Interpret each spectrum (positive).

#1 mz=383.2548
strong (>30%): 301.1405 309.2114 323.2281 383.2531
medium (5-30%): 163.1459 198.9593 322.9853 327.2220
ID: The ion is C20H40KO4+. This ion alone may not settle the call. Retention 3.2 min.

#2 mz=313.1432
strong (>30%): 91.0550 [C7H7+] 149.0231 [C8H5O3+]
medium (5-30%): 205.0859 [C12H13O3+] 313.1425 [C19H21O4+ precursor]
ID: [M+H]+ of C19H20O4; probably Benzyl butyl phthalate, CCCCOC(=O)c1ccccc1C(=O)OCc1ccccc1 or a near isomer. Likely class: Benzene and substituted derivatives. Confidence 0.90. Retention 2.3 min.
Candidates for C19H20O4 [M+H]+, with the chance of each: Benzyl butyl phthalate, CCCCOC(=O)c1ccccc1C(=O)OCc1ccccc1, p=0.90; none of these, p=0.10

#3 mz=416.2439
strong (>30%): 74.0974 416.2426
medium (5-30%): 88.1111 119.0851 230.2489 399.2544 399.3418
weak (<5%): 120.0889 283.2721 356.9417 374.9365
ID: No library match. Candidate ion formulas, none certain: C24H34NO5+ (56% of fragment height). Low-mass fragments fit 119.0851 C9H11+, 88.1111 C5H14N+, 74.0974 C4H12N+. Retention 1.0 min.

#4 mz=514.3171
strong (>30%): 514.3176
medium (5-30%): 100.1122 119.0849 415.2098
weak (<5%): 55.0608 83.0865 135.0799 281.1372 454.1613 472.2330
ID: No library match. Candidate ion formulas, none certain: C30H44NO6+ (80% of fragment height). Low-mass fragments fit 100.1122 C6H14N+, 83.0865 C6H11+. Retention 0.8 min.

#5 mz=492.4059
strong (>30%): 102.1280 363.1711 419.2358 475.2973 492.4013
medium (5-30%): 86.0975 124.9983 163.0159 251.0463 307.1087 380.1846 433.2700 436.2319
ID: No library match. Formula: undetermined. Low-mass fragments fit 102.1280 C6H16N+, 86.0975 C5H12N+. Retention 3.4 min.

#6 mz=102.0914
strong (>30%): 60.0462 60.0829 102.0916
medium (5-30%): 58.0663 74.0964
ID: Tentative composition C5H12NO+. Retention 7.1 min.

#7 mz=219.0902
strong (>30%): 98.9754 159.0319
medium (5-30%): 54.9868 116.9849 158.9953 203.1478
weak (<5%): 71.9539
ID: Likely metal adduct ion. Confidence 0.71. Retention 2.3 min.

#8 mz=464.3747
strong (>30%): 74.0974 [C4H12N+] 464.3752 [C28H50NO4+ precursor]
medium (5-30%): 171.1356 223.0612 429.0850 431.0763
weak (<5%): 429.3295 446.2088
ID: Tentative composition C28H50NO4+. Likely class: Steroids and steroid derivatives. This scan alone may not settle the call. Confidence 0.75. Retention 3.4 min.

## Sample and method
Run details: run type: standard; material: lipid standards
Data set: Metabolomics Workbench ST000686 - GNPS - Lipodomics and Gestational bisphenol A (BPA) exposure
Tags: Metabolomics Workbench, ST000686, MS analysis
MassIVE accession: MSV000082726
